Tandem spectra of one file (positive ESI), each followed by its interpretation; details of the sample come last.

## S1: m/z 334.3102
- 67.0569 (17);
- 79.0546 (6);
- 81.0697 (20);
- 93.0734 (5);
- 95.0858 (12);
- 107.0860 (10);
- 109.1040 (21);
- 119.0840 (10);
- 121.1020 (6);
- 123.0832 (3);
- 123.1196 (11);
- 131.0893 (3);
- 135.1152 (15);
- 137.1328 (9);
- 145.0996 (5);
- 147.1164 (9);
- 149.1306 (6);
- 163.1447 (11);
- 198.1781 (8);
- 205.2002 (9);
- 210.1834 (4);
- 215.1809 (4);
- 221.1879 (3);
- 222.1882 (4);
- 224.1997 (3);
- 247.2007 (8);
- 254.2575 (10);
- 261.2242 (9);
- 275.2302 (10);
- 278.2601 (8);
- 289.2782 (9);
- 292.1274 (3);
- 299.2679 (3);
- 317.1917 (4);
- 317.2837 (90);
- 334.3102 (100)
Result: Ion formula probably C22H40NO+. Elutes at 200 s.
Fragment ions: m/z 79.0546 C6H7+; m/z 81.0697 C6H9+; m/z 95.0858 C7H11+; m/z 107.0860 C8H11+; m/z 121.1020 C9H13+; m/z 137.1328 C10H17+ (loss of C12H23NO); m/z 147.1164 C11H15+ (loss of C11H25NO); m/z 210.1834 C13H24NO+ (loss of C9H16); m/z 317.2837 C22H37O+ (loss of NH3); m/z 334.3102 precursor

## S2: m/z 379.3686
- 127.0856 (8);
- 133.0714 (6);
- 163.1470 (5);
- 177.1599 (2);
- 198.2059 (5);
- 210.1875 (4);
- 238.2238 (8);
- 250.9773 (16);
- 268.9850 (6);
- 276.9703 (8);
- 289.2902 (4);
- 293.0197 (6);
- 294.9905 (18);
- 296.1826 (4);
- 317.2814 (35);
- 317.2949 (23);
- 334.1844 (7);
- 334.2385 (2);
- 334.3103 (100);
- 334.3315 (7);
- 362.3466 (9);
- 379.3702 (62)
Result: Ion formula probably C24H47N2O+. Elutes at 201 s.
Possible structures for C24H46N2O [M+H]+ (probability): CCCCCC=CCC=CCCCCCCCCNC(=O)CCCN(C)C, p=13%; not listed, p=87%
Fragment ions: m/z 127.0856 C6H11N2O+; m/z 163.1470 C12H19+; m/z 289.2902 C21H37+ (loss of C3H10N2O); m/z 317.2949 C21H37N2+ (loss of C3H10O); m/z 334.3103 C22H40NO+ (loss of C2H7N); m/z 379.3702 precursor

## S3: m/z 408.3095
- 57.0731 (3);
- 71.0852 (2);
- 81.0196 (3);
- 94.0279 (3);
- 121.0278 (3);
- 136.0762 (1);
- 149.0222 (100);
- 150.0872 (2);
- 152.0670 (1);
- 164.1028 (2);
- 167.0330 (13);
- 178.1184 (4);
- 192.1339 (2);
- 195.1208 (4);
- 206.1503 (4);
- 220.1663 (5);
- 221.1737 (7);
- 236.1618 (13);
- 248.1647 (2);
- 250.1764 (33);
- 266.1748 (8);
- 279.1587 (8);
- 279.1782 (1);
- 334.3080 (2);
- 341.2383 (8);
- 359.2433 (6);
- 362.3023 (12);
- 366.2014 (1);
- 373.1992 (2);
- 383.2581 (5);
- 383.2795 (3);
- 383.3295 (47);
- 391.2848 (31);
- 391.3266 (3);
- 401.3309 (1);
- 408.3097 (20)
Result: C24H42NO4+; most likely C24H38O4 as [M+NH4]+. No structure assigned. Elutes at 201 s.
Possible structures for C24H38O4 [M+NH4]+ (probability): Bis(2-ethylhexyl) terephthalate, CCCCC(CC)COC(=O)c1ccc(C(=O)OCC(CC)CCCC)cc1, p=30%; bis(2-ethylhexyl) benzene-1,3-dicarboxylate, CCCCC(CC)COC(=O)c1cccc(C(=O)OCC(CC)CCCC)c1, p=9%; dioctyl benzene-1,4-dicarboxylate, CCCCCCCCOC(=O)c1ccc(C(=O)OCCCCCCCC)cc1, p=6%; bis(6-methylheptyl) benzene-1,3-dicarboxylate, CC(C)CCCCCOC(=O)c1cccc(C(=O)OCCCCCC(C)C)c1, p=4%; dioctyl benzene-1,3-dicarboxylate, CCCCCCCCOC(=O)c1cccc(C(=O)OCCCCCCCC)c1, p=4%; not listed, p=47%
Fragment ions: m/z 149.0222 C8H5O3+; m/z 167.0330 C8H7O4+; m/z 221.1737 C11H25O4+ (loss of C13H17N); m/z 266.1748 C15H24NO3+ (loss of C9H18O); m/z 279.1587 C16H23O4+ (loss of C8H19N); m/z 362.3023 C23H40NO2+ (loss of CH2O2); m/z 391.2848 C24H39O4+ (loss of NH3); m/z 408.3097 precursor

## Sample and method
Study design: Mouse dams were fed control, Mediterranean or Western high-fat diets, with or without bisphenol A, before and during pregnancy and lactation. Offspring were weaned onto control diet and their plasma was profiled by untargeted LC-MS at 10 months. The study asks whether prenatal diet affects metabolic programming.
Sample metadata: run type: pooled QC
Data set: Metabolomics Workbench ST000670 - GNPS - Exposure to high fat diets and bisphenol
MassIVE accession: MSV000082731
